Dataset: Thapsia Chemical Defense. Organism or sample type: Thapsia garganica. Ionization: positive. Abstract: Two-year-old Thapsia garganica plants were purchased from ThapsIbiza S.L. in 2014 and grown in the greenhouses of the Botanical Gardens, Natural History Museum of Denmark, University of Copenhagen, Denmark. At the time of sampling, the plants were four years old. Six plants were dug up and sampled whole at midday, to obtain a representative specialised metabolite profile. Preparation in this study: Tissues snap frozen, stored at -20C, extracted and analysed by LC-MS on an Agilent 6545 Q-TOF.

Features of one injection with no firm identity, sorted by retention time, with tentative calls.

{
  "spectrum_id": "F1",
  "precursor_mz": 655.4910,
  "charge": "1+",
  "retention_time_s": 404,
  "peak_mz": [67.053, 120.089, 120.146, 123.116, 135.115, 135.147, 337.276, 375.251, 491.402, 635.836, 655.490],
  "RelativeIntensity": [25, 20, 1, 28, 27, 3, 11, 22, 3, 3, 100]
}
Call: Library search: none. Formula: undetermined. Fragments with one fitting formula: 123.116 C9H15+, 67.053 C5H7+.

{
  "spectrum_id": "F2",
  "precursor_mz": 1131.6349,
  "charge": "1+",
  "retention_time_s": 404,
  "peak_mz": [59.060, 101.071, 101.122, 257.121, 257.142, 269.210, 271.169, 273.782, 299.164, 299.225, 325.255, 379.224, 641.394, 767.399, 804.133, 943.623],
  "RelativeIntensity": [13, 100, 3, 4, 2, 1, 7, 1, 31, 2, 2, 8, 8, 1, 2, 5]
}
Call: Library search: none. Formula: undetermined. Fragments with one fitting formula: 101.071 C4H9N2O+, 59.060 C2H7N2+.

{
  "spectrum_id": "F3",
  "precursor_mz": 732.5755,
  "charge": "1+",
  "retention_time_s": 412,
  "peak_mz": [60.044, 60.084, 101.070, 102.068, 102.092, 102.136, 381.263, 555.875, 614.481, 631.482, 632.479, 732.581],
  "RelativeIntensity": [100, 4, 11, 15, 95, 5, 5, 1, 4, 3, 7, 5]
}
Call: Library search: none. Formula: undetermined. Fragments with one fitting formula: 102.092 C5H12NO+, 101.070 C4H9N2O+, 60.044 C2H6NO+.

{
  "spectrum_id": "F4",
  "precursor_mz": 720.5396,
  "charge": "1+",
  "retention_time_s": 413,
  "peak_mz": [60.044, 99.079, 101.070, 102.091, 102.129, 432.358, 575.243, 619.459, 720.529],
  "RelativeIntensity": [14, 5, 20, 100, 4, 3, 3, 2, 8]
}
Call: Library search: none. Formula: undetermined. Fragments with one fitting formula: 102.091 C5H12NO+, 60.044 C2H6NO+.

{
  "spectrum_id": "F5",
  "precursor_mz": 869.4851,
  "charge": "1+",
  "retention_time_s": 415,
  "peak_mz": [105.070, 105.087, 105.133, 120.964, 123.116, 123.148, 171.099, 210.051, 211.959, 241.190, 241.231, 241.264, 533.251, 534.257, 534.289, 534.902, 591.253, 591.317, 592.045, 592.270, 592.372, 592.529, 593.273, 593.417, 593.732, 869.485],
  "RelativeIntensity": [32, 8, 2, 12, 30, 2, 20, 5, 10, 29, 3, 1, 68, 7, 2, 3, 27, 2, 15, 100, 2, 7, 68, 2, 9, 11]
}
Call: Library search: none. Formula: undetermined. Fragments with one fitting formula: 123.116 C9H15+, 105.070 C8H9+.

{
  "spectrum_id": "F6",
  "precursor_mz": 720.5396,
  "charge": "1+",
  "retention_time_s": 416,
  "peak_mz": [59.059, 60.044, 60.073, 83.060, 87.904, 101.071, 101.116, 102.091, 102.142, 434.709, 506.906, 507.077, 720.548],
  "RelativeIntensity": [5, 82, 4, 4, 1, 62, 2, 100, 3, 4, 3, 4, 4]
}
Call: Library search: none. Formula: undetermined. Fragments with one fitting formula: 101.071 C4H9N2O+, 60.044 C2H6NO+.

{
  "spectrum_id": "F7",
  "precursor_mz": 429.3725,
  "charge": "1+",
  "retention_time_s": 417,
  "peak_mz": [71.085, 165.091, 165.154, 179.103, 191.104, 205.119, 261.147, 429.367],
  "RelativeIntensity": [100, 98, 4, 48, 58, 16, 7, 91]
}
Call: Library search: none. Formula: undetermined. Fragments with one fitting formula: 165.091 C10H13O2+, 71.085 C5H11+.

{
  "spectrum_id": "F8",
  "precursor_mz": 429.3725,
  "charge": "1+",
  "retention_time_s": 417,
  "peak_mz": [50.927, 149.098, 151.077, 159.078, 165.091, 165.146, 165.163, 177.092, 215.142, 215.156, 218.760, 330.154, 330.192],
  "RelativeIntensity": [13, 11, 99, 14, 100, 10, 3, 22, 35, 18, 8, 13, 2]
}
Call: Best ion formula, uncertain: C29H49O2+.

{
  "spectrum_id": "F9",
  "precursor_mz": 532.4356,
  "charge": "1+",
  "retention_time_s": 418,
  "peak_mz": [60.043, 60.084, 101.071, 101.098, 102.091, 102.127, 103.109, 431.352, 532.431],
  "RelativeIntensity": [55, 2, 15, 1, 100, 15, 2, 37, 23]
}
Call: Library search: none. Formula: undetermined. Fragments with one fitting formula: 102.127 C6H16N+, 101.071 C4H9N2O+.

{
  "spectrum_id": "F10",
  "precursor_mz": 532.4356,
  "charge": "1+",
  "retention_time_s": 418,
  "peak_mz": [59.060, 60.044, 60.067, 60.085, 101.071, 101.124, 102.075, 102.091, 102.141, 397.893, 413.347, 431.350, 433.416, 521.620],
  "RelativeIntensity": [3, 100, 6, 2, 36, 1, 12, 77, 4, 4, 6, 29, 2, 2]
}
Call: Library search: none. Formula: undetermined. Fragments with one fitting formula: 102.091 C5H12NO+, 101.071 C4H9N2O+, 60.044 C2H6NO+.

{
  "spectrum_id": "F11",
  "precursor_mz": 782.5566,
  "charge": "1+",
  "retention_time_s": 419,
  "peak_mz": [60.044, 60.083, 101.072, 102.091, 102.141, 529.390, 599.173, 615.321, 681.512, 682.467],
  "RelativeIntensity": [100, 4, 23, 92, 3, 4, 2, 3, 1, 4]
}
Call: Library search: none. Formula: undetermined. Fragments with one fitting formula: 102.091 C5H12NO+, 101.072 C4H9N2O+, 60.044 C2H6NO+.

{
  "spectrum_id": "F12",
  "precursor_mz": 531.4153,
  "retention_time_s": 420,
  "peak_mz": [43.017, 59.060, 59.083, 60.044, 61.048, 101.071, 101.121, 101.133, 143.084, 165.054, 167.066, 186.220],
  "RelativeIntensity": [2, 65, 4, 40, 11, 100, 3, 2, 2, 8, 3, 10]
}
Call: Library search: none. Tentative formulas, best first: C32H55N2O4+ (73% of fragment height). If C32H55N2O4+: fragment formulas: 186.220 C12H28N+, 165.054 C9H9O3+, 101.071 C4H9N2O+, 60.044 C2H6NO+, 59.060 C2H7N2+.

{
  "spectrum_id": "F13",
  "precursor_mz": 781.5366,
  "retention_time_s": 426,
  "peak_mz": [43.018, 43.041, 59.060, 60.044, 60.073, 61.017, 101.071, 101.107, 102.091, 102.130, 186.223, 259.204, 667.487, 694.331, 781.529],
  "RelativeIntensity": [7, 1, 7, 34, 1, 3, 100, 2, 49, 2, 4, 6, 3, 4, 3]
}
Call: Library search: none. Formula: undetermined. Fragments with one fitting formula: 101.071 C4H9N2O+, 60.044 C2H6NO+, 59.060 C2H7N2+, 43.018 C2H3O+.

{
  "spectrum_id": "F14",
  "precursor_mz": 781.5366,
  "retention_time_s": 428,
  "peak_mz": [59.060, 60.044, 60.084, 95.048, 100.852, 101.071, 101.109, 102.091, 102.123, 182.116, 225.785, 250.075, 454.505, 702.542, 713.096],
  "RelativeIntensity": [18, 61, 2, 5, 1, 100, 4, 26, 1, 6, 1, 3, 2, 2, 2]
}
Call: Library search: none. Formula: undetermined. Fragments with one fitting formula: 101.071 C4H9N2O+, 60.044 C2H6NO+, 59.060 C2H7N2+.

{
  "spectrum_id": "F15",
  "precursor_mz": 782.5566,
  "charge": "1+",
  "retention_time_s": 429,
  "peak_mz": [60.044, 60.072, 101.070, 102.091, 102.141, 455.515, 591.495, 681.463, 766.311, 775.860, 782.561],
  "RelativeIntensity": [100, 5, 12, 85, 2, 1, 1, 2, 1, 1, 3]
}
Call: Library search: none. Formula: undetermined. Fragments with one fitting formula: 102.091 C5H12NO+, 101.070 C4H9N2O+, 60.044 C2H6NO+.
